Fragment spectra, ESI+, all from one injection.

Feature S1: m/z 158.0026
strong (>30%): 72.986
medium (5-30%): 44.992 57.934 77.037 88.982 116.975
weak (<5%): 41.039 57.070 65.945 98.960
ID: Likely inorganic or metal-containing ion.

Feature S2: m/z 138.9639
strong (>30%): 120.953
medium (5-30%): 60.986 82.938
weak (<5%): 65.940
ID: Likely inorganic or metal-containing ion.

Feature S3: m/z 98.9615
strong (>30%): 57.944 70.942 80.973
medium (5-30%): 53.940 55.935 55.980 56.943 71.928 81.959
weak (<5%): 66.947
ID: Likely inorganic or metal-containing ion.

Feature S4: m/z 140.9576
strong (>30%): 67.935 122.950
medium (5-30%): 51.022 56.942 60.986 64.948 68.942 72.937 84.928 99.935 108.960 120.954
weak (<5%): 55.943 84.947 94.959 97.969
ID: Likely inorganic or metal-containing ion.

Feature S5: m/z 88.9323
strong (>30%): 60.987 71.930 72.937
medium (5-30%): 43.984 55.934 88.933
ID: Likely inorganic or metal-containing ion.

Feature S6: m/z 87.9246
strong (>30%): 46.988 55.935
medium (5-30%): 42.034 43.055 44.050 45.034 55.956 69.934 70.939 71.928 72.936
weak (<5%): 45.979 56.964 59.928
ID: Likely inorganic or metal-containing ion.

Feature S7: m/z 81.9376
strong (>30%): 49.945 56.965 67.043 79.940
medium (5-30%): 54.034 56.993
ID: Likely inorganic or metal-containing ion.

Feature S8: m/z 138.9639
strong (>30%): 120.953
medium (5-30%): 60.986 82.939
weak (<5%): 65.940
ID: Likely inorganic or metal-containing ion.

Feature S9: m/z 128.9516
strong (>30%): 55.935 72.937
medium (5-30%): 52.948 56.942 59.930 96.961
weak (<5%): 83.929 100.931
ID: Likely inorganic or metal-containing ion.

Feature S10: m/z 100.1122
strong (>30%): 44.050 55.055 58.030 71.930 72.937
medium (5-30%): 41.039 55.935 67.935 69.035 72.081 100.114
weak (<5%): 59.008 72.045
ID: Ion C6H14N+, likely [M+H]+ of C6H13N; structure open. Much of the strong signal is not assigned to this ion.

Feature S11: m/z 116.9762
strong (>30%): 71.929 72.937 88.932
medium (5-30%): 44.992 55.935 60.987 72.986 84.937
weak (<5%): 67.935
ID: Likely inorganic or metal-containing ion.

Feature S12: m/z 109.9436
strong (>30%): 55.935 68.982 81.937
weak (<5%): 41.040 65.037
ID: Likely inorganic or metal-containing ion.

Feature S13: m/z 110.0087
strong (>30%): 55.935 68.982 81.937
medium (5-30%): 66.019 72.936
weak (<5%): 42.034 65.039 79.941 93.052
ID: Likely inorganic or metal-containing ion.

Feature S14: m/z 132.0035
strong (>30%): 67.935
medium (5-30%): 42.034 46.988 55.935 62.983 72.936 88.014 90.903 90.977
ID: Likely inorganic or metal-containing ion.

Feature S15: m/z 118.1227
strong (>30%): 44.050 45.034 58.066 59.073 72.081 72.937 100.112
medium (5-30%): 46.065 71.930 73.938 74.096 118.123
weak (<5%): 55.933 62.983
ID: Likely N,N-Diethylethanolamine, CCN(CC)CCO (C6H15NO, [M+H]+).
Fragment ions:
- m/z 118.123 C6H16NO+ (precursor)
- m/z 100.112 C6H14N+ loss of H2O
- m/z 74.096 C4H12N+ loss of C2H4O
- m/z 72.081 C4H10N+ loss of C2H6O
- m/z 58.066 C3H8N+ loss of C3H8O
- m/z 46.065 C2H8N+ loss of C4H8O
- m/z 45.034 C2H5O+ loss of C4H11N
- m/z 44.050 C2H6N+ loss of C4H10O
Chance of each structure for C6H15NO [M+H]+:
- N,N-Diethylethanolamine, CCN(CC)CCO 83%
- other 17%

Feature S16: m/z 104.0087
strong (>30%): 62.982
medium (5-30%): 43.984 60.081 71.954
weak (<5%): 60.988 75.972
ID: Likely inorganic or metal-containing ion.

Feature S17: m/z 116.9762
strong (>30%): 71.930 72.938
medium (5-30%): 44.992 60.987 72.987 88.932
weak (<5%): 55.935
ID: Likely inorganic or metal-containing ion.

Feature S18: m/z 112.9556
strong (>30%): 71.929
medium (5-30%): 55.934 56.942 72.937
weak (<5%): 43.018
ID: Likely inorganic or metal-containing ion.

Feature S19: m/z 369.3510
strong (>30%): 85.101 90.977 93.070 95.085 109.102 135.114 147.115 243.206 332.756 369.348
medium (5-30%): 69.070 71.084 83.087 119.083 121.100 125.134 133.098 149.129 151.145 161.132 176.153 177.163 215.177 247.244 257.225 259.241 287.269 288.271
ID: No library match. No formula scored well. Small ions: 161.132 C12H17+, 109.102 C8H13+, 95.085 C7H11+, 93.070 C7H9+, 85.101 C6H13+, 69.070 C5H9+.

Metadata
Species: Homo sapiens
Acquired on: 6545 Q-TOF LC/MS
Study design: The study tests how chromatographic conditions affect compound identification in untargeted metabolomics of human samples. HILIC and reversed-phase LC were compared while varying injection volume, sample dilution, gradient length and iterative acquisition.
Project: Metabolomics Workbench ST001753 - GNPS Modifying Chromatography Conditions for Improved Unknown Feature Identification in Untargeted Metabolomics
